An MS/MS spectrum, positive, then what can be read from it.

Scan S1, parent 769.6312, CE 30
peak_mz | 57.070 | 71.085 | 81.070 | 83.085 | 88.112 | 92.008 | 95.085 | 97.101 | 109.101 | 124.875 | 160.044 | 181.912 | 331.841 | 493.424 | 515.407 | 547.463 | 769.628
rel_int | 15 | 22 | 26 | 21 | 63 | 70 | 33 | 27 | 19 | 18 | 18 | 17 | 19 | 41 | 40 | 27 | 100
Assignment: Ion formula C47H86NaO6+; adduct and structure open. Class: Glycerolipids. This scan alone may not settle the call. It comes off at 23.4 min.
Peaks:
769.628 = C47H86NaO6+ precursor
493.424 = C31H57O4+
109.101 = C8H13+
97.101 = C7H13+
95.085 = C7H11+
83.085 = C6H11+
81.070 = C6H9+
71.085 = C5H11+
57.070 = C4H9+

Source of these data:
Source: Mus musculus
MS platform: Thermo Q Exactive Orbitrap
Dose: 100 uM
Strain: 3T3-L1
Material: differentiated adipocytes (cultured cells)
Genotype: wild type
Time: 96 h
Treatment: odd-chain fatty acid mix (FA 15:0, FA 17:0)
Dataset: Quantifying acyl-chain diversity in isobaric compound lipids containing monomethyl branched-chain fatty acids
